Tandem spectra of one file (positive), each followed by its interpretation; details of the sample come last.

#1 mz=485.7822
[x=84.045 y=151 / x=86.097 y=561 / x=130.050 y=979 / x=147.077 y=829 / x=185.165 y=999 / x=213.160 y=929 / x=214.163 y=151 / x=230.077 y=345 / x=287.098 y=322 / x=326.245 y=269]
By mass alone: 147.077 C5H11N2O3+, 130.050 C5H8NO3+, 86.097 C5H12N+, 84.045 C4H6NO+. Commonly read as 86.097 (leucine or isoleucine immonium), 84.045 (glutamate or glutamine fragment), though other structures fit. tR 4.0 min.

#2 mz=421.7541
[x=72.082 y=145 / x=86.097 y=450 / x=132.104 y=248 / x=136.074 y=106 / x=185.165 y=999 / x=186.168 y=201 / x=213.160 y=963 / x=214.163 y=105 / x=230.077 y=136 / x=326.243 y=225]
By mass alone: 86.097 C5H12N+. Commonly read as 86.097 (leucine or isoleucine immonium), though other structures fit. tR 4.1 min.

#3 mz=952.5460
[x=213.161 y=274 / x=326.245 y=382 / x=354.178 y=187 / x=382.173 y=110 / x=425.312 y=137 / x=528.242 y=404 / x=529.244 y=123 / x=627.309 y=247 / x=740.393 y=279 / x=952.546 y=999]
No confident match or formula. tR 4.1 min.

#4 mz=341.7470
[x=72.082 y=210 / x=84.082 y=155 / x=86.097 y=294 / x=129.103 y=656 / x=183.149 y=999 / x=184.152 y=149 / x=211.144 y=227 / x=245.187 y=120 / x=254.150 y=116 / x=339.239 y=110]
By mass alone: 129.103 C6H13N2O+, 86.097 C5H12N+, 84.082 C5H10N+. Commonly read as 86.097 (leucine or isoleucine immonium), 84.082 (lysine or pipecolate immonium), though other structures fit. tR 3.9 min.

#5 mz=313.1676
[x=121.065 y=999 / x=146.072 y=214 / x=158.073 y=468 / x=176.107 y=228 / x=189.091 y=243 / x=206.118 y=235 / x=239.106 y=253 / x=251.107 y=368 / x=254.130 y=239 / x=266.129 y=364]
Formula candidates: C17H21N4O2+ (score 0.16, explains 96%); C15H26N2O3P+ (score 0.15, explains 54%). tR 3.9 min.

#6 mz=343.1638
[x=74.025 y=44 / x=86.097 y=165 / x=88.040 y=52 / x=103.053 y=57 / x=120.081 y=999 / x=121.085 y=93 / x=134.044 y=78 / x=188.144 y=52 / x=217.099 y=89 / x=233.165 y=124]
By mass alone: 120.081 C8H10N+, 88.040 C3H6NO2+, 86.097 C5H12N+. Commonly read as 120.081 (phenylalanine immonium), 86.097 (leucine or isoleucine immonium), though other structures fit. tR 3.9 min.

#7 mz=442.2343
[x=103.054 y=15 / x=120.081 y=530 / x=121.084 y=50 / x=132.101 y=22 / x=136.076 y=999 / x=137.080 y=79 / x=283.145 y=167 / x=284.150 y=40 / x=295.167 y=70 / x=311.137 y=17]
Likely formula C24H31N3O5 ([M+H]+, ion C24H32N3O5+). tR 4.1 min.
Assigned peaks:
295.167 C15H23N2O4+
283.145 C17H19N2O2+
136.076 C8H10NO+
120.081 C8H10N+
Possible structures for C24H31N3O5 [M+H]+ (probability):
Tyr-Phe-Leu, CC(C)CC(NC(=O)C(Cc1ccccc1)NC(=O)C(N)Cc1ccc(O)cc1)C(=O)O 9%
Phe-Tyr-Leu, CC(C)CC(NC(=O)C(Cc1ccc(O)cc1)NC(=O)C(N)Cc1ccccc1)C(=O)O 8%
Phe-Tyr-Ile, CCC(C)C(NC(=O)C(Cc1ccc(O)cc1)NC(=O)C(N)Cc1ccccc1)C(=O)O 6%
Tyr-Phe-Ile, CCC(C)C(NC(=O)C(Cc1ccccc1)NC(=O)C(N)Cc1ccc(O)cc1)C(=O)O 4%
none of these 73%

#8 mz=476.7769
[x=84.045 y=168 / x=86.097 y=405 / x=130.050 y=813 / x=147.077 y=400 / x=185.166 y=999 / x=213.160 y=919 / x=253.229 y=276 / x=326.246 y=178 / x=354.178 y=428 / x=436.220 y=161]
By mass alone: 147.077 C5H11N2O3+, 130.050 C5H8NO3+, 86.097 C5H12N+, 84.045 C4H6NO+. Commonly read as 86.097 (leucine or isoleucine immonium), 84.045 (glutamate or glutamine fragment), though other structures fit. tR 4.1 min.

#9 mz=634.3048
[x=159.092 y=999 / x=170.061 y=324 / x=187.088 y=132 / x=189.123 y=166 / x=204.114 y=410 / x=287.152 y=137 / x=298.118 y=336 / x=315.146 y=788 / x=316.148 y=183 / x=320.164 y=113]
By mass alone: 159.092 C10H11N2+. Commonly read as 159.092 (tryptophan immonium), though other structures fit. tR 4.2 min.

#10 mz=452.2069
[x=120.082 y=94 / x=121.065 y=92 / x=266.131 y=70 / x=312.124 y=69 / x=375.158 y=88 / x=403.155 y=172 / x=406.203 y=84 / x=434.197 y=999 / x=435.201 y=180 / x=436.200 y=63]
Best ion formula, uncertain: C18H34N3O8S+. Another ion of the same compound would help confirm this. tR 4.2 min.
Assigned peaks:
434.197 C18H32N3O7S+
406.203 C17H32N3O6S+
403.155 C17H27N2O7S+
312.124 C10H22N3O6S+
121.065 C8H9O+
120.082 C8H10N+

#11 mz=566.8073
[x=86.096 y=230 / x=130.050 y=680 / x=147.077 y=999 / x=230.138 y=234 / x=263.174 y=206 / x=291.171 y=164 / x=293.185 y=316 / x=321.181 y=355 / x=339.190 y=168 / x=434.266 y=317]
By mass alone: 147.077 C5H11N2O3+, 130.050 C5H8NO3+, 86.096 C5H12N+. Commonly read as 86.096 (leucine or isoleucine immonium), though other structures fit. tR 3.9 min.

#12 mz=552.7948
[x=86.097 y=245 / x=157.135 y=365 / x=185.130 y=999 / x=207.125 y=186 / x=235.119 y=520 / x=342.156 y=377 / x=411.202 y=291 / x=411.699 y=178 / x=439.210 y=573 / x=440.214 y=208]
By mass alone: 157.135 C8H17N2O+, 86.097 C5H12N+. Commonly read as 86.097 (leucine or isoleucine immonium), though other structures fit. tR 4.2 min.

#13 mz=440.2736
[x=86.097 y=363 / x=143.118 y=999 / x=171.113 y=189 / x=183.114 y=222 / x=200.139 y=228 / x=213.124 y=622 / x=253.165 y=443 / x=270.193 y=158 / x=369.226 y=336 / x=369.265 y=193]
By mass alone: 86.097 C5H12N+. Commonly read as 86.097 (leucine or isoleucine immonium), though other structures fit. tR 3.7 min.

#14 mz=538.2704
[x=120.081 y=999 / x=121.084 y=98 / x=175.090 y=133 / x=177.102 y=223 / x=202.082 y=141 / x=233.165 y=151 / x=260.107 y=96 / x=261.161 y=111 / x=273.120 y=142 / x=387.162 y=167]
By mass alone: 120.081 C8H10N+. Commonly read as 120.081 (phenylalanine immonium), though other structures fit. tR 4.3 min.

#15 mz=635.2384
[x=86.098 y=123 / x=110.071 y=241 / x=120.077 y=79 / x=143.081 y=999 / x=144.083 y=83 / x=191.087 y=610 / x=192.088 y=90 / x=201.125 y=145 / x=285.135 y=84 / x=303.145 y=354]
By mass alone: 143.081 C6H11N2O2+, 110.071 C5H8N3+. Commonly read as 110.071 (histidine immonium), though other structures fit. tR 3.9 min.

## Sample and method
Source given for the study: food metagenome
Acquired on: maXis
Study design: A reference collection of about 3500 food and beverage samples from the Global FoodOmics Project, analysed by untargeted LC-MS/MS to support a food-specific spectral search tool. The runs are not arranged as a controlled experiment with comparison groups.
Material: food and beverage
Extract: ethanol
Method: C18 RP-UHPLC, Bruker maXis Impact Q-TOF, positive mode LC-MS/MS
Project: Global Foodomics dataset 3500
Accession: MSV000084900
